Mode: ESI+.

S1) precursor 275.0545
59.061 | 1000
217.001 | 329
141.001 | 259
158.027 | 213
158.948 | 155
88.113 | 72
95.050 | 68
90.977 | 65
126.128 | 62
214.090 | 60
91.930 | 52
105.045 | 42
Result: By mass alone: 59.061 C2H7N2+. tR 0.2 min.

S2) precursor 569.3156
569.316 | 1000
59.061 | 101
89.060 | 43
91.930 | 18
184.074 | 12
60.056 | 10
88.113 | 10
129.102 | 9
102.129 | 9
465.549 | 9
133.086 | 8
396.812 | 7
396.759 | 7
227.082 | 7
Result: By mass alone: 102.129 C6H16N+, 89.060 C4H9O2+, 88.113 C5H14N+, 59.061 C2H7N2+. Possible markers: 89.060 (polyethylene glycol unit). tR 1.7 min.

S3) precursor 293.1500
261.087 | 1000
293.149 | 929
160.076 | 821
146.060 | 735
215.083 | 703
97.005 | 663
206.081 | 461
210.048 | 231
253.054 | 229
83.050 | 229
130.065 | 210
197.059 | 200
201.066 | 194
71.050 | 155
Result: By mass alone: 130.065 C9H8N+. Possible markers: 130.065 (indole methylene). tR 1.7 min.

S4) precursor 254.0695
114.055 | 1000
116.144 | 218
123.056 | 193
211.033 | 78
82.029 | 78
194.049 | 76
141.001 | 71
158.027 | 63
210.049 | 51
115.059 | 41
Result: Formula candidates: C8H16NO6S+, score 0.15; C11H13ClN3O2+, score 0.12. By mass alone: 114.055 C5H8NO2+, 82.029 C4H4NO+. tR 1.8 min.

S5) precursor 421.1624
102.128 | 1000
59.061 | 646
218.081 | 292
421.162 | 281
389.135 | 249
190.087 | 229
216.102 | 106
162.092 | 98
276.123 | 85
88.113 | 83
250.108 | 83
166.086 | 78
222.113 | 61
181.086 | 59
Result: Ion formula probably C20H25N2O8+. This scan alone may not settle the call. (p = 0.71). tR 1.8 min.
Peak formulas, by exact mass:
- m/z 59.061 C2H7N2+
- m/z 88.113 C5H14N+
- m/z 102.128 C6H16N+
- m/z 162.092 C10H12NO+
- m/z 166.086 C9H12NO2+
- m/z 181.086 C10H13O3+
- m/z 190.087 C11H12NO2+
- m/z 216.102 C13H14NO2+
- m/z 218.081 C12H12NO3+
- m/z 222.113 C12H16NO3+
- m/z 250.108 C13H16NO4+
- m/z 276.123 C15H18NO4+
- m/z 389.135 C19H21N2O7+
- m/z 421.162 precursor

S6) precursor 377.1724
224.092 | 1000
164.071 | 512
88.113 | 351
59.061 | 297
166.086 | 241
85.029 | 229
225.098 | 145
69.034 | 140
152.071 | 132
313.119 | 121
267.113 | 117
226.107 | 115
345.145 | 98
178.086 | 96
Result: Formula candidates: C19H25N2O6+, score 0.11. By mass alone: 88.113 C5H14N+, 85.029 C4H5O2+, 59.061 C2H7N2+. tR 1.9 min.

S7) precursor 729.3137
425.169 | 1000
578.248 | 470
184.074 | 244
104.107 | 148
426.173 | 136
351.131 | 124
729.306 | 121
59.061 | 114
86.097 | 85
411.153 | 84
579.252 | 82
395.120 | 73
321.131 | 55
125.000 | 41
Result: Formula candidates: C39H45N4O10+, score 0.31. By mass alone: 104.107 C5H14NO+, 86.097 C5H12N+, 59.061 C2H7N2+. tR 1.9 min.

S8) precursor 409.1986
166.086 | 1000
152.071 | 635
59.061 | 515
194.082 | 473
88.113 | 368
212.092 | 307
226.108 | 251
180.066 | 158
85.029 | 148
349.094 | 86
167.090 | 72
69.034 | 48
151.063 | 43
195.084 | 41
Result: By mass alone: 88.113 C5H14N+, 85.029 C4H5O2+, 59.061 C2H7N2+. tR 1.9 min.

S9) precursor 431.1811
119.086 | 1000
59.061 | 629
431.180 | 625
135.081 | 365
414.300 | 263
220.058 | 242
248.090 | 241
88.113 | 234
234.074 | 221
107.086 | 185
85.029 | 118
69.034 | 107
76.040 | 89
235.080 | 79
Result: Formula candidates: C22H27N2O7+, score 0.21. By mass alone: 119.086 C9H11+, 107.086 C8H11+, 88.113 C5H14N+, 85.029 C4H5O2+, 76.040 C2H6NO2+, 59.061 C2H7N2+. tR 1.9 min.

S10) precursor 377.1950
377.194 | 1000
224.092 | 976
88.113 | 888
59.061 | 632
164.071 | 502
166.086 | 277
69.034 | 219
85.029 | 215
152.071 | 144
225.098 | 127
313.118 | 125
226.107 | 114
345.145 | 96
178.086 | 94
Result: By mass alone: 88.113 C5H14N+, 85.029 C4H5O2+, 59.061 C2H7N2+. tR 1.9 min.

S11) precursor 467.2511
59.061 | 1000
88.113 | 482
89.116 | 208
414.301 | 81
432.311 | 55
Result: By mass alone: 88.113 C5H14N+, 59.061 C2H7N2+. tR 2.0 min.

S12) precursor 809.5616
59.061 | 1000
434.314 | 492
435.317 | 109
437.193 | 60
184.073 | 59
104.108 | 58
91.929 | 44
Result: By mass alone: 104.108 C5H14NO+, 59.061 C2H7N2+. tR 2.1 min.

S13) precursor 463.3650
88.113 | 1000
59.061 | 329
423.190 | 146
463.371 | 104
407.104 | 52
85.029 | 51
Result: Formula candidates: C26H47N4O3+, score 0.45. By mass alone: 88.113 C5H14N+, 85.029 C4H5O2+, 59.061 C2H7N2+. tR 2.4 min.

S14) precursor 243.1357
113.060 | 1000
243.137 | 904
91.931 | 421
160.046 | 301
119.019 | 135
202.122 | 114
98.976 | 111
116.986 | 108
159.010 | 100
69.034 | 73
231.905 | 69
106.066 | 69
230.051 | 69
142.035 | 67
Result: Ion formula probably C14H20NaO2+. This ion alone may not settle the call. tR 2.7 min.

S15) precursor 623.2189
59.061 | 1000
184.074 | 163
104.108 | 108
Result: By mass alone: 104.108 C5H14NO+, 59.061 C2H7N2+. tR 2.9 min.

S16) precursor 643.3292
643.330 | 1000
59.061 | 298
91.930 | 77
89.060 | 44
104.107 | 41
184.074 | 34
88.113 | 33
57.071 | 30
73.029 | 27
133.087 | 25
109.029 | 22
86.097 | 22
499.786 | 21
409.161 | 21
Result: The ion is C30H52NaO13+. This ion alone may not settle the call. tR 3.0 min.

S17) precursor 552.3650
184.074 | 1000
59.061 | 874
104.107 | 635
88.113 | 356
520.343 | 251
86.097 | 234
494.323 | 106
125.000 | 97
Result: A weak lead: LPC 19:1;O, C27H54NO8P, [M+H]+. (p = 0.82). tR 3.0 min.
Peak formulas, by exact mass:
- m/z 86.097 C5H12N+
- m/z 88.113 C5H14N+
- m/z 104.107 C5H14NO+
- m/z 125.000 C2H6O4P+
- m/z 494.323 C24H49NO7P+
- m/z 520.343 C26H51NO7P+

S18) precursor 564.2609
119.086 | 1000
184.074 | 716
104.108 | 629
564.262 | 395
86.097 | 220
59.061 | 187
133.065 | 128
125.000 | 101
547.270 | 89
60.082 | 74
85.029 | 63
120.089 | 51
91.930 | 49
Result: By mass alone: 119.086 C9H11+, 104.108 C5H14NO+, 86.097 C5H12N+, 85.029 C4H5O2+, 60.082 C3H10N+, 59.061 C2H7N2+. Possible markers: 104.108 (choline). tR 3.1 min.

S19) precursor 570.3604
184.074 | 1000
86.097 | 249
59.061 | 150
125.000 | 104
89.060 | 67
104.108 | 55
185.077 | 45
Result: The ion is C30H53NO7P+. (p = 1.00). tR 3.1 min.
Peak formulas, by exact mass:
- m/z 86.097 C5H12N+
- m/z 104.108 C5H14NO+
- m/z 125.000 C2H6O4P+

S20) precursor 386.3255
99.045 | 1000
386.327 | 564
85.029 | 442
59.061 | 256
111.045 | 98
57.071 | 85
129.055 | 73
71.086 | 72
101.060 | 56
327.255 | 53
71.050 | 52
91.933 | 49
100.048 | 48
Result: Ion formula probably C22H44NO4+. Class: Fatty Acyls. (p = 0.77). tR 3.2 min.
Peak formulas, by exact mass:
- m/z 57.071 C4H9+
- m/z 71.050 C4H7O+
- m/z 71.086 C5H11+
- m/z 85.029 C4H5O2+
- m/z 99.045 C5H7O2+
- m/z 101.060 C5H9O2+
- m/z 111.045 C6H7O2+
- m/z 129.055 C6H9O3+
- m/z 327.255 C19H35O4+
- m/z 386.327 precursor

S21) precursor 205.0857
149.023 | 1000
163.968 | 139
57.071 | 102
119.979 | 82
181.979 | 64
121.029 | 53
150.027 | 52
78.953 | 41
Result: Tentatively Monobutyl phthalate, CCCCOC(=O)c1ccccc1C(=O)O or a related isomer (C12H14O4, [M+H-H2O]+). Class: Benzene and substituted derivatives. (p = 0.55). tR 3.2 min.
Peak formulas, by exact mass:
- m/z 57.071 C4H9+
- m/z 121.029 C7H5O2+
- m/z 149.023 C8H5O3+
Chance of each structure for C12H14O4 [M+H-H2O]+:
- 0.21 Monobutyl phthalate, CCCCOC(=O)c1ccccc1C(=O)O
- 0.79 not listed

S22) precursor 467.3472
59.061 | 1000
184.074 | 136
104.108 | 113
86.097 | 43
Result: Formula candidates: C26H47N2O5+, score 0.41. By mass alone: 104.108 C5H14NO+, 59.061 C2H7N2+. tR 3.2 min.

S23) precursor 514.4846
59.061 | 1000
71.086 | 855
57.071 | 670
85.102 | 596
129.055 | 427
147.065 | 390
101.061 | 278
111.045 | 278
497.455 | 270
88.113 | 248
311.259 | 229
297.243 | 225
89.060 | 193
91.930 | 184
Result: The ion is C31H64NO4+. Class: Fatty Acyls. (p = 1.00). tR 3.3 min.
Peak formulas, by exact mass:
- m/z 57.071 C4H9+
- m/z 71.086 C5H11+
- m/z 85.102 C6H13+
- m/z 101.061 C5H9O2+
- m/z 111.045 C6H7O2+
- m/z 129.055 C6H9O3+
- m/z 147.065 C6H11O4+

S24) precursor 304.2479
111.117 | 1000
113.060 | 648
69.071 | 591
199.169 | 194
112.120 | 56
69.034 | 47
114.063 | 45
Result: [M+NH4]+ of C16H30O4; best candidate, uncertain: 2,2,4-Trimethyl-1,3-pentadienol diisobutyrate, CC(C)C(=O)OCC(C)(C)C(OC(=O)C(C)C)C(C)C. Class: Carboxylic acids and derivatives. (p = 0.69). tR 3.6 min.
Peak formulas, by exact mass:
- m/z 69.034 C4H5O+
- m/z 69.071 C5H9+
- m/z 111.117 C8H15+
- m/z 113.060 C6H9O2+
- m/z 199.169 C12H23O2+
Chance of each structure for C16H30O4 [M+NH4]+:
- 0.69 2,2,4-Trimethyl-1,3-pentadienol diisobutyrate, CC(C)C(=O)OCC(C)(C)C(OC(=O)C(C)C)C(C)C
- 0.05 (3-butanoyloxy-2,2,4-trimethylpentyl) butanoate, CCCC(=O)OCC(C)(C)C(OC(=O)CCC)C(C)C
- 0.05 2,4,4-trimethylpentane-1,3-diyl bis(2-methylpropanoate), CC(C)C(=O)OCC(C)C(OC(=O)C(C)C)C(C)(C)C
- 0.03 CCCC(=O)OC(C(C)C)C(C)(C)COC(=O)C(C)C
- 0.18 not listed

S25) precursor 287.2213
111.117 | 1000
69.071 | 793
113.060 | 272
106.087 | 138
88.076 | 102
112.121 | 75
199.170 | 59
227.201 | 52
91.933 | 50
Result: Likely 2,2,4-Trimethyl-1,3-pentadienol diisobutyrate, CC(C)C(=O)OCC(C)(C)C(OC(=O)C(C)C)C(C)C (C16H30O4, [M+H]+). Class: Carboxylic acids and derivatives. (p = 0.90). tR 3.6 min.
Peak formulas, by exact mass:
- m/z 69.071 C5H9+
- m/z 111.117 C8H15+
- m/z 113.060 C6H9O2+
- m/z 199.170 C12H23O2+
- m/z 227.201 C14H27O2+
Chance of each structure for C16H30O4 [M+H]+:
- 0.90 2,2,4-Trimethyl-1,3-pentadienol diisobutyrate, CC(C)C(=O)OCC(C)(C)C(OC(=O)C(C)C)C(C)C
- 0.10 not listed

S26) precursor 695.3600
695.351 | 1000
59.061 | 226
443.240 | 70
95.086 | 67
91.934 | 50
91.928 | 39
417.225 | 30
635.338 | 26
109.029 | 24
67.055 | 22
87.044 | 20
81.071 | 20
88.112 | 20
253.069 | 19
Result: By mass alone: 95.086 C7H11+, 88.112 C5H14N+, 87.044 C4H7O2+, 81.071 C6H9+, 67.055 C5H7+, 59.061 C2H7N2+. tR 3.7 min.

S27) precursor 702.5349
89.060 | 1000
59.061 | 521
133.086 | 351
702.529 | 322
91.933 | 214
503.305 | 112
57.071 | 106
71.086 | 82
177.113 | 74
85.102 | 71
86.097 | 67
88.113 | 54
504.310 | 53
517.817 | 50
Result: Likely formula C35H72O12 ([M+NH4]+, ion C35H76NO12+). Class: Organooxygen compounds. This scan alone may not settle the call. (p = 0.78). tR 3.7 min.
Peak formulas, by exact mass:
- m/z 57.071 C4H9+
- m/z 71.086 C5H11+
- m/z 85.102 C6H13+
- m/z 89.060 C4H9O2+
- m/z 133.086 C6H13O3+
- m/z 177.113 C8H17O4+
- m/z 503.305 C22H47O12+
Chance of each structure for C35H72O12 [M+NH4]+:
- 0.36 CCCCCCCCCCCCCOCCOCCOCCOCCOCCOCCOCCOCCOCCOCCOCCO
- 0.08 CC(C)CCCCCCCCCCOCCOCCOCCOCCOCCOCCOCCOCCOCCOCCOCCO
- 0.56 not listed

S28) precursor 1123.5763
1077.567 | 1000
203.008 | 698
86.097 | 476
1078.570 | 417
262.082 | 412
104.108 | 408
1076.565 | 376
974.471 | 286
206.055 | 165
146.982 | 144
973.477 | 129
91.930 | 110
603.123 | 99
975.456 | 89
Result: By mass alone: 104.108 C5H14NO+, 86.097 C5H12N+. Possible markers: 104.108 (choline). tR 3.8 min.

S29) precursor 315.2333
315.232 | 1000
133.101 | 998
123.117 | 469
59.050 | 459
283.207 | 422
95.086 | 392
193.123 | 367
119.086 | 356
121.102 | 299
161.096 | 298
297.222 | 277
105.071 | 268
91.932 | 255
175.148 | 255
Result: Likely formula C21H30O2 ([M+H]+, ion C21H31O2+). (p = 0.78). tR 3.8 min.
Peak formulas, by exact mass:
- m/z 59.050 C3H7O+
- m/z 95.086 C7H11+
- m/z 105.071 C8H9+
- m/z 119.086 C9H11+
- m/z 121.102 C9H13+
- m/z 123.117 C9H15+
- m/z 133.101 C10H13+
- m/z 161.096 C11H13O+
- m/z 175.148 C13H19+
- m/z 193.123 C12H17O2+
- m/z 283.207 C20H27O+
- m/z 297.222 C21H29O+
- m/z 315.232 precursor
Chance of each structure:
- 0.13 COC(=O)C=C(C)C=CC=C(C)C=CC1C(C)=CCCC1(C)C as [M+H]+ (in silico)
- 0.05 COC(=O)C=C(C)C=CC=C(C)C=CC1C(C)C(O)CCC1(C)C as [M+H-H2O]+
- 0.04 COC(C)C1=C(C=CC(C)=CC=CC(C)=CC=O)C(C)(C)CC1 as [M+H]+
- 0.78 not listed

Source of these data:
Source: Homo sapiens
Acquired on: Q-Exactive
Preparation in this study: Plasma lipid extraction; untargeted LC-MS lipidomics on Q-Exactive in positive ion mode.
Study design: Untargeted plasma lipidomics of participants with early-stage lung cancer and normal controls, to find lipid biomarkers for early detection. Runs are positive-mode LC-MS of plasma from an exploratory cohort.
Method: positive mode LC-MS, Q-Exactive
Material: plasma
Clinical group: normal control
Title: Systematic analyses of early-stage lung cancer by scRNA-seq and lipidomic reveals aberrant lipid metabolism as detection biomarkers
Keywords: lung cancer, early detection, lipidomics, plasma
